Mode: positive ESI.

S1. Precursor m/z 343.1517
95.0486 ... 2 / 105.0329 ... 93 "C7H5O+" / 106.0375 ... 10 / 125.0590 ... 2 / 137.0546 ... 2 / 140.0466 ... 4 / 153.0550 ... 3 / 163.0739 ... 100 "C10H11O2+ (C10H12O3 lost)" / 164.0763 ... 12 / 169.1333 ... 2 / 181.0491 ... 12 "C9H9O4+ (C11H14O lost)" / 182.0534 ... 2 / 227.1058 ... 3 / 231.0524 ... 7 / 245.0445 ... 3 / 249.0609 ... 6 / 341.1602 ... 3 / 341.1903 ... 10
Assignment: Tentatively Di(propylene glycol) dibenzoate, CC(COCC(C)OC(=O)c1ccccc1)OC(=O)c1ccccc1 (C20H22O5, [M+H]+). Likely class: Benzene and substituted derivatives. Confidence 0.59. Eluted at 3.0 min.
Candidates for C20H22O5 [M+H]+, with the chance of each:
Di(propylene glycol) dibenzoate, CC(COCC(C)OC(=O)c1ccccc1)OC(=O)c1ccccc1, p=0.59
2-(2-benzoyloxypropoxy)propyl benzoate, CC(COC(=O)c1ccccc1)OCC(C)OC(=O)c1ccccc1, p=0.11
3-(3-benzoyloxypropoxy)propyl benzoate, O=C(OCCCOCCCOC(=O)c1ccccc1)c1ccccc1, p=0.10
2-(1-benzoyloxypropan-2-yloxy)propyl benzoate, CC(COC(=O)c1ccccc1)OC(C)COC(=O)c1ccccc1, p=0.09
other, p=0.11

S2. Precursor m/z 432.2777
87.0440 ... 5 "C4H7O2+" / 89.0594 ... 95 "C4H9O2+" / 90.0633 ... 3 / 107.0698 ... 2 / 133.0852 ... 100 "C6H13O3+" / 134.0890 ... 4 / 175.0957 ... 2 / 177.1112 ... 30 "C8H17O4+" / 178.1149 ... 2 / 221.1383 ... 4 "C10H21O5+" / 231.0526 ... 3 / 249.0642 ... 5 / 283.1747 ... 2 / 327.1983 ... 2 / 371.2273 ... 3 / 415.2539 ... 13 "C18H39O10+ (NH3 lost)" / 416.2610 ... 2
Assignment: Likely Nonaethylene glycol, OCCOCCOCCOCCOCCOCCOCCOCCOCCO (C18H38O10, [M+NH4]+). Likely class: Organooxygen compounds. Confidence 0.88. Eluted at 3.0 min.
Candidates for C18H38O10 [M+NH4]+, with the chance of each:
Nonaethylene glycol, OCCOCCOCCOCCOCCOCCOCCOCCOCCO, p=0.88
other, p=0.12

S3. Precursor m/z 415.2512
87.0431 ... 7 "C4H7O2+" / 89.0592 ... 100 "C4H9O2+" / 90.0643 ... 6 / 105.0340 ... 4 / 107.0704 ... 4 / 131.0674 ... 3 / 133.0851 ... 79 "C6H13O3+" / 134.0861 ... 4 / 137.0579 ... 3 / 177.1112 ... 17 "C8H17O4+" / 197.0764 ... 3 / 202.1053 ... 3 / 213.0408 ... 3 / 215.1395 ... 4 / 227.0936 ... 3 / 231.0520 ... 7 / 233.0839 ... 5 / 239.0879 ... 3 / 239.1231 ... 31 / 240.1253 ... 4 / 241.0718 ... 3 / 241.1044 ... 9 / 243.0894 ... 3 / 249.0641 ... 10 / 249.1003 ... 3 / 259.0810 ... 6 / 305.0914 ... 3 / 413.2124 ... 4
Assignment: Likely Nonaethylene glycol, OCCOCCOCCOCCOCCOCCOCCOCCOCCO (C18H38O10, [M+H]+). Confidence 0.81. Eluted at 3.0 min.
Candidates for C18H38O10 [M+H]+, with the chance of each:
Nonaethylene glycol, OCCOCCOCCOCCOCCOCCOCCOCCOCCO, p=0.81
other, p=0.19

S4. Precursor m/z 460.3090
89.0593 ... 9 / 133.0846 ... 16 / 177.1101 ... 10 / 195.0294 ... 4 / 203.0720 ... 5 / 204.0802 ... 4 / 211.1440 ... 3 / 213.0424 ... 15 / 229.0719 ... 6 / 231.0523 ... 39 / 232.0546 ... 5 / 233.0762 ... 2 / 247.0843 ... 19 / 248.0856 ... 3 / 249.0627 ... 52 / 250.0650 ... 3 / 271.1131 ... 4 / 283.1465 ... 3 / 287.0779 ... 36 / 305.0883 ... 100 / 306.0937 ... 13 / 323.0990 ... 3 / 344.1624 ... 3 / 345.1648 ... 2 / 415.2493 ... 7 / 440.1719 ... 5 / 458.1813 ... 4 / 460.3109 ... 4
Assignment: Best ion formula, uncertain: C20H46NO10+. This scan alone may not settle the call. Some main peaks are unassigned, so the spectrum may be mixed. Eluted at 3.0 min.

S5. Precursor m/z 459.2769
87.0426 ... 8 "C4H7O2+" / 89.0590 ... 100 "C4H9O2+" / 90.0606 ... 3 / 117.0914 ... 2 / 133.0852 ... 96 "C6H13O3+" / 134.0896 ... 6 / 135.0932 ... 3 / 149.0594 ... 4 / 151.0359 ... 3 / 177.1116 ... 25 "C8H17O4+" / 181.0482 ... 2 / 215.0230 ... 2 / 233.0700 ... 6 / 235.0850 ... 3 / 247.1064 ... 4 / 249.1112 ... 4 / 253.1436 ... 3 / 299.0740 ... 2 / 317.1255 ... 3
Assignment: Likely decaethylene glycol, OCCOCCOCCOCCOCCOCCOCCOCCOCCOCCO (C20H42O11, [M+H]+). Likely class: Organooxygen compounds. Confidence 0.89. Eluted at 3.1 min.
Candidates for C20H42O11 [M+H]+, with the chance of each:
decaethylene glycol, OCCOCCOCCOCCOCCOCCOCCOCCOCCOCCO, p=0.89
other, p=0.11

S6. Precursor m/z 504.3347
89.0592 ... 45 "C4H9O2+" / 116.0714 ... 12 / 120.0807 ... 18 / 129.1017 ... 26 / 131.0478 ... 16 "C9H7O+" / 133.0849 ... 100 "C6H13O3+" / 151.0370 ... 7 "C8H7O3+" / 177.1098 ... 45 / 181.0493 ... 7 "C9H9O4+" / 217.1322 ... 18 / 221.1353 ... 9 / 222.1203 ... 9 / 240.1337 ... 32 / 242.1125 ... 7 / 261.1032 ... 7 / 263.1357 ... 18 / 265.1499 ... 7 / 267.1575 ... 9 "C15H23O4+" / 304.1660 ... 10 / 337.1055 ... 7 / 359.2082 ... 21 / 360.2047 ... 7 / 369.1892 ... 17 / 387.1998 ... 29 / 415.2473 ... 7 / 459.2750 ... 52 "C20H43O11+ (C2H7N lost)" / 460.2816 ... 7 / 504.3363 ... 38 "C22H50NO11+ (precursor)"
Assignment: Tentatively CCOCCOCCOCCOCCOCCOCCOCCOCCOCCOCCO (C22H46O11, [M+NH4]+). This scan alone may not settle the call. Confidence 0.58. Eluted at 3.1 min.
Candidates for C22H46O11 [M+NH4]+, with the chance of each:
CCOCCOCCOCCOCCOCCOCCOCCOCCOCCOCCO, p=0.58
OCCOCCOCCOCCOCCCCOCCOCCOCCOCCOCCO, p=0.03
other, p=0.39

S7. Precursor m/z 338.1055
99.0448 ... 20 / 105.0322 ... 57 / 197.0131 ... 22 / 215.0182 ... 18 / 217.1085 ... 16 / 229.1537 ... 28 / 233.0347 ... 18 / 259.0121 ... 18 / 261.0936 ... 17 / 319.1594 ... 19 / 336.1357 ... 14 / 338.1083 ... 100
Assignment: Best ion formula, uncertain: C18H18NaO5+. The selected precursor is its M+1 isotope peak. Eluted at 3.2 min.

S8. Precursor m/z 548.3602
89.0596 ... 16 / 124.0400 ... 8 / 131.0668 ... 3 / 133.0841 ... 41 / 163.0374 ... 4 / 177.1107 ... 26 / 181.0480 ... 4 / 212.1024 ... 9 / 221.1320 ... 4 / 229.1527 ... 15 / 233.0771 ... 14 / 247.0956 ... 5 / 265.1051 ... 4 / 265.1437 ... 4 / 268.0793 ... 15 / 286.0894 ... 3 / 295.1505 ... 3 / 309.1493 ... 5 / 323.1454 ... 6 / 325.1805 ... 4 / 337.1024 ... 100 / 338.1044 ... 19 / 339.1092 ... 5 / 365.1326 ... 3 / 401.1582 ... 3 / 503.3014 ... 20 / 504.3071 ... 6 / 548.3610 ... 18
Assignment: Best ion formula, uncertain: C24H54NO12+. This scan alone may not settle the call. Some main peaks are unassigned, so the spectrum may be mixed. Eluted at 3.2 min.

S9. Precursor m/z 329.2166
95.0857 ... 5 "C7H11+" / 105.0332 ... 21 "C7H5O+" / 112.0883 ... 2 / 116.0687 ... 4 / 119.0837 ... 3 / 137.0592 ... 7 "C8H9O2+ (C7H20N4O2 lost)" / 137.0962 ... 4 "C9H13O+ (C6H16N4O3 lost)" / 149.0585 ... 100 "C9H9O2+ (C6H20N4O2 lost)" / 150.0634 ... 3 / 151.0742 ... 4 / 155.1057 ... 18 "C9H15O2+ (C6H14N4O2 lost)" / 158.0918 ... 5 "C6H12N3O2+ (C9H17NO2 lost)" / 175.1177 ... 9 "C6H15N4O2+ (C9H14O2 lost)" / 211.0715 ... 2 / 221.0595 ... 2 / 225.0898 ... 3 / 227.1040 ... 2 / 253.0838 ... 2 / 329.2163 ... 8 "C15H29N4O4+ (precursor)"
Assignment: Best ion formula, uncertain: C15H29N4O4+. Confidence 0.71. Eluted at 3.3 min.
Candidates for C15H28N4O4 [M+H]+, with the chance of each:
CCCCCC(=O)CCC(=O)NC(CCCNC(=N)N)C(=O)O (in silico), p=0.15
other, p=0.85

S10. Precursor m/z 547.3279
87.0444 ... 6 "C4H7O2+" / 89.0591 ... 75 "C4H9O2+" / 90.0624 ... 4 / 107.0689 ... 3 / 131.0709 ... 4 "C6H11O3+" / 133.0846 ... 100 "C6H13O3+" / 134.0879 ... 5 / 151.0381 ... 2 / 175.0950 ... 3 / 177.1103 ... 34 "C8H17O4+" / 178.1144 ... 4 / 181.0440 ... 2 / 221.1375 ... 2 / 233.0761 ... 7 / 249.1055 ... 3 / 265.1372 ... 3 / 267.1566 ... 2 / 285.1275 ... 11 / 286.1335 ... 3 / 307.1498 ... 4 / 319.1064 ... 6 / 337.1027 ... 57 / 338.1083 ... 11 / 339.1084 ... 2 / 503.1850 ... 2 / 545.1992 ... 3 / 547.3300 ... 3 "C24H51O13+ (precursor)"
Assignment: Likely dodecaethylene glycol, OCCOCCOCCOCCOCCOCCOCCOCCOCCOCCOCCOCCO (C24H50O13, [M+H]+). Confidence 0.78. Eluted at 3.3 min.
Candidates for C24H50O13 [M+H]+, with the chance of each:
dodecaethylene glycol, OCCOCCOCCOCCOCCOCCOCCOCCOCCOCCOCCOCCO, p=0.78
other, p=0.22

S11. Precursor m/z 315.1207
105.0329 ... 34 "C7H5O+" / 106.0359 ... 2 / 149.0587 ... 100 "C9H9O2+ (C9H10O3 lost)" / 150.0623 ... 8 / 184.1310 ... 3 / 211.0732 ... 4 / 252.1935 ... 11 / 270.2041 ... 20 / 271.2070 ... 3
Assignment: Tentatively Diethylene glycol dibenzoate, O=C(OCCOCCOC(=O)c1ccccc1)c1ccccc1 (C18H18O5, [M+H]+). Confidence 0.55. Eluted at 3.4 min.
Candidates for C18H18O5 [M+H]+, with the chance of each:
Diethylene glycol dibenzoate, O=C(OCCOCCOC(=O)c1ccccc1)c1ccccc1, p=0.55
other, p=0.45

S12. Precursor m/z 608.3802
87.0437 ... 6 "C4H7O2+" / 89.0593 ... 49 "C4H9O2+" / 90.0618 ... 3 / 131.0693 ... 6 "C6H11O3+" / 133.0847 ... 100 "C6H13O3+" / 134.0888 ... 6 / 175.0944 ... 5 "C8H15O4+" / 177.1106 ... 43 "C8H17O4+" / 178.1152 ... 5 / 221.1359 ... 9 "C10H21O5+" / 265.1620 ... 5 "C12H25O6+" / 267.1547 ... 58 / 268.1582 ... 7 / 353.2121 ... 2 / 365.1347 ... 9 / 591.3540 ... 23 "C26H55O14+ (NH3 lost)" / 592.3574 ... 7 / 608.3829 ... 9 "C26H58NO14+ (precursor)"
Assignment: Likely HO-PEG13-OH, OCCOCCOCCOCCOCCOCCOCCOCCOCCOCCOCCOCCOCCO (C26H54O14, [M+NH4]+). Confidence 0.72. Eluted at 3.4 min.
Candidates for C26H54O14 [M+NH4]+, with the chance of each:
HO-PEG13-OH, OCCOCCOCCOCCOCCOCCOCCOCCOCCOCCOCCOCCOCCO, p=0.72
other, p=0.28

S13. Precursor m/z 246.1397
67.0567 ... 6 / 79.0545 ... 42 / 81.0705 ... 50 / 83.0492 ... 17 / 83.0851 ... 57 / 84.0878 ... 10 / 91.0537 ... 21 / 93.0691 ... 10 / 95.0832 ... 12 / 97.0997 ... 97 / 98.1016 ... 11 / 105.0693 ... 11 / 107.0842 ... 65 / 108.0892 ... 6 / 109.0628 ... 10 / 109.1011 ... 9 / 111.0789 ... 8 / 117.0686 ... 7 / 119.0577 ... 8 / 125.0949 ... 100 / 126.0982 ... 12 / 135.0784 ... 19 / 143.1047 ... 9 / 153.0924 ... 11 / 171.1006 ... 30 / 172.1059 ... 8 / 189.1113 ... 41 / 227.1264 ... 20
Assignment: Fragments with one fitting formula: 81.0705 C6H9+. Eluted at 3.4 min.

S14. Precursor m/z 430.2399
81.0702 ... 3 / 84.0784 ... 3 / 99.0425 ... 5 "C5H7O2+" / 102.0916 ... 8 "C5H12NO+" / 105.0327 ... 4 "C7H5O+" / 115.0366 ... 18 / 123.1158 ... 19 "C9H15+" / 135.0793 ... 3 / 149.0608 ... 2 / 159.0640 ... 41 "C7H11O4+" / 176.0905 ... 4 "C7H14NO4+" / 181.0491 ... 3 / 216.1208 ... 100 "C10H18NO4+" / 217.1244 ... 10 / 218.1258 ... 4 / 227.0600 ... 4 / 233.0674 ... 2 / 242.1349 ... 6 / 245.0672 ... 6 / 247.0844 ... 2 / 263.0792 ... 5 / 287.1015 ... 2 / 299.1172 ... 3 / 301.0916 ... 5 "C13H17O8+ (C8H19N lost)" / 301.1296 ... 4 "C14H21O7+ (C7H15NO lost)" / 319.1046 ... 8 / 427.2655 ... 3 / 430.2418 ... 15 "C21H36NO8+ (precursor)"
Assignment: Likely COC(=O)CCC(=O)OCCN1C(C)(C)CC(OC(=O)CCC(=O)OC)CC1(C)C (C21H35NO8, [M+H]+). Confidence 0.76. Eluted at 3.4 min.
Candidates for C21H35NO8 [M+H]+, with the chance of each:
COC(=O)CCC(=O)OCCN1C(C)(C)CC(OC(=O)CCC(=O)OC)CC1(C)C, p=0.76
other, p=0.24

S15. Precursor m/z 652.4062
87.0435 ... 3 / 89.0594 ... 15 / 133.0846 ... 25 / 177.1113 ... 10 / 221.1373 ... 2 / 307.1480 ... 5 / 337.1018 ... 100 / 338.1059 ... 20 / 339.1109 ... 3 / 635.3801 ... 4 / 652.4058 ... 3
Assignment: Best ion formula, uncertain: C28H62NO15+. Eluted at 3.5 min.

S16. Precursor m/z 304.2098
86.0957 ... 55 "C5H12N+" / 88.0394 ... 23 "C3H6NO2+" / 98.0960 ... 11 "C6H12N+" / 107.0833 ... 15 / 125.0952 ... 13 "C8H13O+ (C7H17NO4 lost)" / 128.1060 ... 100 "C7H14NO+ (C8H16O4 lost)" / 132.1011 ... 17 "C6H14NO2+ (C9H16O3 lost)" / 137.0574 ... 10 / 137.0942 ... 16 "C9H13O+ (C6H17NO4 lost)" / 155.1059 ... 11 "C9H15O2+ (C6H15NO3 lost)" / 158.1174 ... 22 "C8H16NO2+ (C7H14O3 lost)" / 167.1066 ... 11 "C10H15O2+ (C5H15NO3 lost)" / 174.1115 ... 21 "C8H16NO3+ (C7H14O2 lost)" / 184.1318 ... 10 "C10H18NO2+ (C5H12O3 lost)" / 189.0426 ... 14 / 207.1361 ... 13 "C13H19O2+ (C2H11NO3 lost)" / 209.0479 ... 12 / 209.1155 ... 28 "C12H17O3+ (C3H13NO2 lost)" / 217.0893 ... 13 / 222.1851 ... 20 "C14H24NO+ (CH6O4 lost)" / 227.0575 ... 18 / 240.1947 ... 48 "C14H26NO2+ (CH2O2 + H2O lost)" / 245.0680 ... 88 / 258.2046 ... 48 "C14H28NO3+ (CH2O2 lost)" / 259.2076 ... 10 / 263.0788 ... 71 / 267.1584 ... 11 / 268.1893 ... 20 "C15H26NO3+ (2 H2O lost)"
Assignment: Best ion formula, uncertain: C15H30NO5+. Confidence 0.53. Eluted at 3.5 min.

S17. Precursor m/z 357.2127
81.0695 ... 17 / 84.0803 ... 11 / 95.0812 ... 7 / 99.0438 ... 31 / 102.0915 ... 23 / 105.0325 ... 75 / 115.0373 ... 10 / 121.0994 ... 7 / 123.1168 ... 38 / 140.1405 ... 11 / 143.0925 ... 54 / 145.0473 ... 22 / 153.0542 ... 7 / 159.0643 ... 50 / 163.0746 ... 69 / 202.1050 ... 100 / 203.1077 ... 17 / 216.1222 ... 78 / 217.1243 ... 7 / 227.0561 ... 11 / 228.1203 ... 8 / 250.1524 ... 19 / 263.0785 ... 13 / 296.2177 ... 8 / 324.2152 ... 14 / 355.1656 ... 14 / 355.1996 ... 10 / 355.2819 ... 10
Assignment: Fragments with one fitting formula: 123.1168 C9H15+, 84.0803 C5H10N+, 81.0695 C6H9+. Eluted at 3.5 min.

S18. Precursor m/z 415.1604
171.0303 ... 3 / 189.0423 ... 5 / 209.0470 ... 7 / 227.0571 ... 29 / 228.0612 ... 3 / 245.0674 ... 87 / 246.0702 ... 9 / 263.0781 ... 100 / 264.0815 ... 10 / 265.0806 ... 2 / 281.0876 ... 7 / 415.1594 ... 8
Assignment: Best ion formula, uncertain: C19H27O10+. Possibly formed in the source. Eluted at 3.5 min.

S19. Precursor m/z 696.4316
87.0429 ... 6 "C4H7O2+" / 89.0591 ... 51 "C4H9O2+" / 131.0691 ... 5 "C6H11O3+" / 133.0850 ... 100 "C6H13O3+" / 134.0882 ... 8 / 175.0956 ... 8 "C8H15O4+" / 177.1114 ... 52 "C8H17O4+" / 178.1138 ... 5 / 181.0503 ... 4 / 221.1368 ... 6 "C10H21O5+" / 263.0789 ... 4 / 265.1611 ... 3 / 309.1877 ... 4 "C14H29O7+" / 323.1131 ... 4 "C16H19O7+" / 337.1034 ... 3 / 341.1248 ... 4 / 367.2052 ... 3 / 379.1702 ... 3 / 381.1882 ... 4 "C20H29O7+" / 415.1577 ... 6 / 509.2032 ... 7 / 511.2165 ... 22 / 512.2209 ... 4 / 513.2215 ... 3 / 549.1505 ... 9 / 679.4053 ... 18 "C30H63O16+ (NH3 lost)" / 680.4083 ... 6 / 696.4343 ... 16 "C30H66NO16+ (precursor)"
Assignment: Likely HO-PEG15-OH, OCCOCCOCCOCCOCCOCCOCCOCCOCCOCCOCCOCCOCCOCCOCCO (C30H62O16, [M+NH4]+). Likely class: Organooxygen compounds. This scan alone may not settle the call. Confidence 0.78. Eluted at 3.6 min.
Candidates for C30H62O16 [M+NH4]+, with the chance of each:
HO-PEG15-OH, OCCOCCOCCOCCOCCOCCOCCOCCOCCOCCOCCOCCOCCOCCOCCO, p=0.78
other, p=0.22

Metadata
Organism: Homo sapiens
Acquired on: maXis
Study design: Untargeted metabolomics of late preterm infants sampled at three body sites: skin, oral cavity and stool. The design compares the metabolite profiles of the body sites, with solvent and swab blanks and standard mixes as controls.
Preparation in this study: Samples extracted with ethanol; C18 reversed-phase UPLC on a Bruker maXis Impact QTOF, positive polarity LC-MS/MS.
Clinical group: healthy late preterm infant
Material: oral cavity swab
Method: C18 RP-UPLC maXis Impact positive mode
Keywords: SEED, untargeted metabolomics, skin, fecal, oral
